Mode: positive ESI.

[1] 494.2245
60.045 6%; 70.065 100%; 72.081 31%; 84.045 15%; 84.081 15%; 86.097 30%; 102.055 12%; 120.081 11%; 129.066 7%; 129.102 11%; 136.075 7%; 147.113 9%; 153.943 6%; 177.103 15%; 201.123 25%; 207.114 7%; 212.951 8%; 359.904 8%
Tentative composition C20H33N5NaO8+. Another ion of the same compound would help confirm this. (p = 0.51). Elutes at 1.8 min.
Peak assignments: 201.123 C9H17N2O3+ | 177.103 C10H13N2O+ | 147.113 C6H15N2O2+ | 136.075 C8H10NO+ | 129.102 C6H13N2O+ | 129.066 C5H9N2O2+ | 120.081 C8H10N+ | 102.055 C4H8NO2+ | 86.097 C5H12N+ | 84.081 C5H10N+ | 84.045 C4H6NO+ | 72.081 C4H10N+ | 70.065 C4H8N+ | 60.045 C2H6NO+

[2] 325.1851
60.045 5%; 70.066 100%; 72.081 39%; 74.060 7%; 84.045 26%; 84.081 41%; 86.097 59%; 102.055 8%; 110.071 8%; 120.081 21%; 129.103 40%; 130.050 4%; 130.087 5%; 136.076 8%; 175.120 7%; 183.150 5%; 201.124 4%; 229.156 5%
By mass alone: 129.103 C6H13N2O+, 120.081 C8H10N+, 110.071 C5H8N3+, 102.055 C4H8NO2+, 86.097 C5H12N+, 84.081 C5H10N+, 84.045 C4H6NO+, 74.060 C3H8NO+, 72.081 C4H10N+, 70.066 C4H8N+, 60.045 C2H6NO+. Elutes at 1.8 min.

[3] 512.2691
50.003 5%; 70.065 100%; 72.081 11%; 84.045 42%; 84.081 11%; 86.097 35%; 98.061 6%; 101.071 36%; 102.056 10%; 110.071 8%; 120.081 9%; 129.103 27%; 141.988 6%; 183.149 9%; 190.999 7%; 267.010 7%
By mass alone: 129.103 C6H13N2O+, 120.081 C8H10N+, 110.071 C5H8N3+, 102.056 C4H8NO2+, 101.071 C4H9N2O+, 98.061 C5H8NO+, 86.097 C5H12N+, 84.081 C5H10N+, 84.045 C4H6NO+, 72.081 C4H10N+, 70.065 C4H8N+. Elutes at 1.8 min.

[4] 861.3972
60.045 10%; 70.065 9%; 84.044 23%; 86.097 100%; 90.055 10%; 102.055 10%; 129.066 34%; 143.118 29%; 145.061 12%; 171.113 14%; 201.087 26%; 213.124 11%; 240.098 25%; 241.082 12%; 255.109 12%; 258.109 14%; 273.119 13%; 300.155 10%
By mass alone: 171.113 C8H15N2O2+, 145.061 C5H9N2O3+, 143.118 C7H15N2O+, 129.066 C5H9N2O2+, 102.055 C4H8NO2+, 90.055 C3H8NO2+, 86.097 C5H12N+, 84.044 C4H6NO+, 70.065 C4H8N+, 60.045 C2H6NO+. Elutes at 2.1 min.

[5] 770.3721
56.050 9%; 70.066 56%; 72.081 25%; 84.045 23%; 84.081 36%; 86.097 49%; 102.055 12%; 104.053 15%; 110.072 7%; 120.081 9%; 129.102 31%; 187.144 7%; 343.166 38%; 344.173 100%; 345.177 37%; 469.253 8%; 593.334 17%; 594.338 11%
Mass differences fit C6H8O6 to 594.338. By mass alone: 129.102 C6H13N2O+, 120.081 C8H10N+, 110.072 C5H8N3+, 102.055 C4H8NO2+, 86.097 C5H12N+, 84.081 C5H10N+, 84.045 C4H6NO+, 72.081 C4H10N+, 70.066 C4H8N+, 56.050 C3H6N+. Elutes at 3.7 min.

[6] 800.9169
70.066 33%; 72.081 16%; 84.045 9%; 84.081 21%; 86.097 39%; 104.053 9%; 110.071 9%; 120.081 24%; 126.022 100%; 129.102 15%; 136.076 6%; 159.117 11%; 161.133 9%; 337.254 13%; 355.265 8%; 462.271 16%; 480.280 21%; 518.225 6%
By mass alone: 161.133 C12H17+, 159.117 C12H15+, 136.076 C8H10NO+, 129.102 C6H13N2O+, 120.081 C8H10N+, 110.071 C5H8N3+, 86.097 C5H12N+, 84.081 C5H10N+, 84.045 C4H6NO+, 72.081 C4H10N+, 70.066 C4H8N+. Elutes at 3.8 min.

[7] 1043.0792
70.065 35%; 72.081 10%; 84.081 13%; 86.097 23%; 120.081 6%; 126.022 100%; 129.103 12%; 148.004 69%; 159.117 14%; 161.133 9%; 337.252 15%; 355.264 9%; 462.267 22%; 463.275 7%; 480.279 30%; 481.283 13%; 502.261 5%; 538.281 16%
By mass alone: 161.133 C12H17+, 159.117 C12H15+, 129.103 C6H13N2O+, 120.081 C8H10N+, 86.097 C5H12N+, 84.081 C5H10N+, 72.081 C4H10N+, 70.065 C4H8N+. Elutes at 3.8 min.

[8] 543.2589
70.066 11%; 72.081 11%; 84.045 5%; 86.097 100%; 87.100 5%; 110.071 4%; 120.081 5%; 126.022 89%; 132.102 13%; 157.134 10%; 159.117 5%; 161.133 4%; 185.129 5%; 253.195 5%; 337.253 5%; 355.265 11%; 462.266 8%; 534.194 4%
By mass alone: 157.134 C8H17N2O+, 132.102 C6H14NO2+, 86.097 C5H12N+, 84.045 C4H6NO+, 72.081 C4H10N+, 70.066 C4H8N+. Elutes at 3.8 min.

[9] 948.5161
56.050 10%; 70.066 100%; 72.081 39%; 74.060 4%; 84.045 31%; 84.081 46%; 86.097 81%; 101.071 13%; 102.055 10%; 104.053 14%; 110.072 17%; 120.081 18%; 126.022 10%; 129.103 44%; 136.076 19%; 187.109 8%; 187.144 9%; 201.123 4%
By mass alone: 136.076 C8H10NO+, 129.103 C6H13N2O+, 120.081 C8H10N+, 102.055 C4H8NO2+, 101.071 C4H9N2O+, 86.097 C5H12N+, 84.081 C5H10N+, 84.045 C4H6NO+, 72.081 C4H10N+, 70.066 C4H8N+, 56.050 C3H6N+. Elutes at 3.9 min.

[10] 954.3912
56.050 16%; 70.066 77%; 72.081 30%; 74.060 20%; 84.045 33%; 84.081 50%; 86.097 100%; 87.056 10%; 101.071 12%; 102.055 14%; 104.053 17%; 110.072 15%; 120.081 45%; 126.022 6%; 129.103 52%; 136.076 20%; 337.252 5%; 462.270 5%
By mass alone: 136.076 C8H10NO+, 129.103 C6H13N2O+, 120.081 C8H10N+, 110.072 C5H8N3+, 102.055 C4H8NO2+, 101.071 C4H9N2O+, 87.056 C3H7N2O+, 86.097 C5H12N+, 84.081 C5H10N+, 84.045 C4H6NO+, 74.060 C3H8NO+, 72.081 C4H10N+, 70.066 C4H8N+, 56.050 C3H6N+. Elutes at 4.0 min.

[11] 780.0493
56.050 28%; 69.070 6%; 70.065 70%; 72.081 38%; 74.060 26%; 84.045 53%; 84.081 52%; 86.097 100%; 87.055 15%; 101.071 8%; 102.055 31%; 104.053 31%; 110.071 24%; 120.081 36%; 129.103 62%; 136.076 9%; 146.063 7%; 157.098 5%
By mass alone: 157.098 C7H13N2O2+, 136.076 C8H10NO+, 129.103 C6H13N2O+, 120.081 C8H10N+, 110.071 C5H8N3+, 102.055 C4H8NO2+, 101.071 C4H9N2O+, 87.055 C3H7N2O+, 86.097 C5H12N+, 84.081 C5H10N+, 84.045 C4H6NO+, 74.060 C3H8NO+, 72.081 C4H10N+, 70.065 C4H8N+, 69.070 C5H9+, 56.050 C3H6N+. Elutes at 4.1 min.

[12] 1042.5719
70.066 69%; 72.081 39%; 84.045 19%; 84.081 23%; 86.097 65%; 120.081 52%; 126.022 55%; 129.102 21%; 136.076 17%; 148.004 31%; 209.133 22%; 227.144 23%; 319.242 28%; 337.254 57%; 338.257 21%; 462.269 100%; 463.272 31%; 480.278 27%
By mass alone: 136.076 C8H10NO+, 129.102 C6H13N2O+, 120.081 C8H10N+, 86.097 C5H12N+, 84.081 C5H10N+, 84.045 C4H6NO+, 72.081 C4H10N+, 70.066 C4H8N+. Elutes at 4.2 min.

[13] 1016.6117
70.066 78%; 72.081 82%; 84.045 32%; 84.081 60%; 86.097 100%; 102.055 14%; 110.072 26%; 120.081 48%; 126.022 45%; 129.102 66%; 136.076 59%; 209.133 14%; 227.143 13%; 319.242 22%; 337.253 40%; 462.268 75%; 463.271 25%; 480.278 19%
By mass alone: 136.076 C8H10NO+, 129.102 C6H13N2O+, 120.081 C8H10N+, 110.072 C5H8N3+, 102.055 C4H8NO2+, 86.097 C5H12N+, 84.081 C5H10N+, 84.045 C4H6NO+, 72.081 C4H10N+, 70.066 C4H8N+. Elutes at 4.4 min.

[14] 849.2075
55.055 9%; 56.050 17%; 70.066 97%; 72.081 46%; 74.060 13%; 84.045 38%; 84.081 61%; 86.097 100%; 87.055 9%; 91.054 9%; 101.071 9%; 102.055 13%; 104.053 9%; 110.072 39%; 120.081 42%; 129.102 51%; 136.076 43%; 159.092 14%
By mass alone: 159.092 C10H11N2+, 136.076 C8H10NO+, 129.102 C6H13N2O+, 120.081 C8H10N+, 110.072 C5H8N3+, 102.055 C4H8NO2+, 101.071 C4H9N2O+, 91.054 C7H7+, 87.055 C3H7N2O+, 86.097 C5H12N+, 84.081 C5H10N+, 84.045 C4H6NO+, 74.060 C3H8NO+, 72.081 C4H10N+, 70.066 C4H8N+, 56.050 C3H6N+, 55.055 C4H7+. Elutes at 4.4 min.

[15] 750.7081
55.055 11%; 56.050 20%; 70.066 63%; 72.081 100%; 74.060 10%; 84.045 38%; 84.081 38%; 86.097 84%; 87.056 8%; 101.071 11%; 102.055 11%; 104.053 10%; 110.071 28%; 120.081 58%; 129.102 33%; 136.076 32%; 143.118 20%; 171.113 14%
Candidate ion formulas, none certain: C46H92N3O4+ (97% of fragment height). By mass alone: 171.113 C8H15N2O2+, 143.118 C7H15N2O+, 136.076 C8H10NO+, 129.102 C6H13N2O+, 120.081 C8H10N+, 110.071 C5H8N3+, 102.055 C4H8NO2+, 101.071 C4H9N2O+, 87.056 C3H7N2O+, 86.097 C5H12N+, 84.081 C5H10N+, 84.045 C4H6NO+, 74.060 C3H8NO+, 72.081 C4H10N+, 70.066 C4H8N+, 56.050 C3H6N+, 55.055 C4H7+. Elutes at 4.5 min.

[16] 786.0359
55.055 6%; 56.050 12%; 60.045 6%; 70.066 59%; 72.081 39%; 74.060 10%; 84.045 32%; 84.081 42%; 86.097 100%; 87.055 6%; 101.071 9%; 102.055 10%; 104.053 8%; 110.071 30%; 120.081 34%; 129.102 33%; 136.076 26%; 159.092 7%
By mass alone: 159.092 C10H11N2+, 136.076 C8H10NO+, 129.102 C6H13N2O+, 120.081 C8H10N+, 110.071 C5H8N3+, 102.055 C4H8NO2+, 101.071 C4H9N2O+, 87.055 C3H7N2O+, 86.097 C5H12N+, 84.081 C5H10N+, 84.045 C4H6NO+, 74.060 C3H8NO+, 72.081 C4H10N+, 70.066 C4H8N+, 60.045 C2H6NO+, 56.050 C3H6N+, 55.055 C4H7+. Elutes at 4.5 min.

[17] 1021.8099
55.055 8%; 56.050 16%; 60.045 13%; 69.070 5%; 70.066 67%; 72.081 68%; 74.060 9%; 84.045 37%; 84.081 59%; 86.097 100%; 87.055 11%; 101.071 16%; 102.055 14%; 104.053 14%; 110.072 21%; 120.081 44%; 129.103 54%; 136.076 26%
By mass alone: 136.076 C8H10NO+, 129.103 C6H13N2O+, 120.081 C8H10N+, 110.072 C5H8N3+, 102.055 C4H8NO2+, 101.071 C4H9N2O+, 87.055 C3H7N2O+, 86.097 C5H12N+, 84.081 C5H10N+, 84.045 C4H6NO+, 74.060 C3H8NO+, 72.081 C4H10N+, 70.066 C4H8N+, 60.045 C2H6NO+, 56.050 C3H6N+, 55.055 C4H7+. Elutes at 4.6 min.

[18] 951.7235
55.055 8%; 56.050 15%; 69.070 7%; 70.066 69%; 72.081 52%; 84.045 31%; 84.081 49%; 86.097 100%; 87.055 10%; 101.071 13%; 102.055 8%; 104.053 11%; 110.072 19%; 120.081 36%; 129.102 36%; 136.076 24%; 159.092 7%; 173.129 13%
By mass alone: 173.129 C8H17N2O2+, 159.092 C10H11N2+, 136.076 C8H10NO+, 129.102 C6H13N2O+, 120.081 C8H10N+, 110.072 C5H8N3+, 102.055 C4H8NO2+, 101.071 C4H9N2O+, 87.055 C3H7N2O+, 86.097 C5H12N+, 84.081 C5H10N+, 84.045 C4H6NO+, 72.081 C4H10N+, 70.066 C4H8N+, 69.070 C5H9+, 56.050 C3H6N+, 55.055 C4H7+. Elutes at 4.6 min.

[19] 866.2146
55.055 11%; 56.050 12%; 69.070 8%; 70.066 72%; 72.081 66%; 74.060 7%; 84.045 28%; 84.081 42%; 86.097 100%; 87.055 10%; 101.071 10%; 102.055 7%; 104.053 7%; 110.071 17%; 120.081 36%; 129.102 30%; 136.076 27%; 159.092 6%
By mass alone: 159.092 C10H11N2+, 136.076 C8H10NO+, 129.102 C6H13N2O+, 120.081 C8H10N+, 110.071 C5H8N3+, 102.055 C4H8NO2+, 101.071 C4H9N2O+, 87.055 C3H7N2O+, 86.097 C5H12N+, 84.081 C5H10N+, 84.045 C4H6NO+, 74.060 C3H8NO+, 72.081 C4H10N+, 70.066 C4H8N+, 69.070 C5H9+, 56.050 C3H6N+, 55.055 C4H7+. Elutes at 4.6 min.

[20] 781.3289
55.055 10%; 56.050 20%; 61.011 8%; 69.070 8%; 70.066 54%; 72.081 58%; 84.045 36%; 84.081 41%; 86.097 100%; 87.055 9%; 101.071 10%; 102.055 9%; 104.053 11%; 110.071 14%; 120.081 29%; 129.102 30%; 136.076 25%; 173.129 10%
By mass alone: 173.129 C8H17N2O2+, 136.076 C8H10NO+, 129.102 C6H13N2O+, 120.081 C8H10N+, 110.071 C5H8N3+, 102.055 C4H8NO2+, 101.071 C4H9N2O+, 87.055 C3H7N2O+, 86.097 C5H12N+, 84.081 C5H10N+, 84.045 C4H6NO+, 72.081 C4H10N+, 70.066 C4H8N+, 69.070 C5H9+, 56.050 C3H6N+, 55.055 C4H7+. Elutes at 4.6 min.

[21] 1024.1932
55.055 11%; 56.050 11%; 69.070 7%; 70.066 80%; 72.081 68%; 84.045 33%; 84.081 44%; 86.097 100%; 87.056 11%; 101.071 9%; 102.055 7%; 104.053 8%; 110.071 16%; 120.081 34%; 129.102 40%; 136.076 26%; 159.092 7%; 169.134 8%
By mass alone: 169.134 C9H17N2O+, 159.092 C10H11N2+, 136.076 C8H10NO+, 129.102 C6H13N2O+, 120.081 C8H10N+, 110.071 C5H8N3+, 102.055 C4H8NO2+, 101.071 C4H9N2O+, 87.056 C3H7N2O+, 86.097 C5H12N+, 84.081 C5H10N+, 84.045 C4H6NO+, 72.081 C4H10N+, 70.066 C4H8N+, 69.070 C5H9+, 56.050 C3H6N+, 55.055 C4H7+. Elutes at 4.6 min.

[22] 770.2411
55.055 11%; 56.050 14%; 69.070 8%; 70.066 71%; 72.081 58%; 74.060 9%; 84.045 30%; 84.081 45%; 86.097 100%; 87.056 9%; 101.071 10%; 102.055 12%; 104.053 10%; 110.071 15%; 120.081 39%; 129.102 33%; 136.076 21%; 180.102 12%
By mass alone: 136.076 C8H10NO+, 129.102 C6H13N2O+, 120.081 C8H10N+, 110.071 C5H8N3+, 102.055 C4H8NO2+, 101.071 C4H9N2O+, 87.056 C3H7N2O+, 86.097 C5H12N+, 84.081 C5H10N+, 84.045 C4H6NO+, 74.060 C3H8NO+, 72.081 C4H10N+, 70.066 C4H8N+, 69.070 C5H9+, 56.050 C3H6N+, 55.055 C4H7+. Elutes at 4.6 min.

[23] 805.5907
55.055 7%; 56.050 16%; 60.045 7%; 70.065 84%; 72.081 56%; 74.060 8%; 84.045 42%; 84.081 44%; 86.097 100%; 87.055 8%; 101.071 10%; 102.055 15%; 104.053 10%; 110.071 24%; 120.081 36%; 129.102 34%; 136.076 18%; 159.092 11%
By mass alone: 159.092 C10H11N2+, 136.076 C8H10NO+, 129.102 C6H13N2O+, 120.081 C8H10N+, 110.071 C5H8N3+, 102.055 C4H8NO2+, 101.071 C4H9N2O+, 87.055 C3H7N2O+, 86.097 C5H12N+, 84.081 C5H10N+, 84.045 C4H6NO+, 74.060 C3H8NO+, 72.081 C4H10N+, 70.065 C4H8N+, 60.045 C2H6NO+, 56.050 C3H6N+, 55.055 C4H7+. Elutes at 4.9 min.

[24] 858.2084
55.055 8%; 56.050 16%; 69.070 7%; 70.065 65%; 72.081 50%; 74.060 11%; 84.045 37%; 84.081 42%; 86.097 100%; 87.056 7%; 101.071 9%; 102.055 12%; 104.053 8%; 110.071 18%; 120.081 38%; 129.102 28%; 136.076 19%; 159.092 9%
By mass alone: 159.092 C10H11N2+, 136.076 C8H10NO+, 129.102 C6H13N2O+, 120.081 C8H10N+, 110.071 C5H8N3+, 102.055 C4H8NO2+, 101.071 C4H9N2O+, 87.056 C3H7N2O+, 86.097 C5H12N+, 84.081 C5H10N+, 84.045 C4H6NO+, 74.060 C3H8NO+, 72.081 C4H10N+, 70.065 C4H8N+, 69.070 C5H9+, 56.050 C3H6N+, 55.055 C4H7+. Elutes at 5.0 min.

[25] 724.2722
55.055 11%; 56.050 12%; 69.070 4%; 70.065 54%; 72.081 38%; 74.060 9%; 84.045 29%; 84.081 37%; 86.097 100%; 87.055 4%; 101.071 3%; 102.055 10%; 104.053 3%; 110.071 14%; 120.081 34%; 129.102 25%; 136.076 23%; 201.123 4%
Candidate ion formulas, none certain: C36H42N3O13+ (98% of fragment height). By mass alone: 136.076 C8H10NO+, 129.102 C6H13N2O+, 120.081 C8H10N+, 110.071 C5H8N3+, 102.055 C4H8NO2+, 86.097 C5H12N+, 84.081 C5H10N+, 84.045 C4H6NO+, 74.060 C3H8NO+, 72.081 C4H10N+, 70.065 C4H8N+, 56.050 C3H6N+, 55.055 C4H7+. Elutes at 5.0 min.
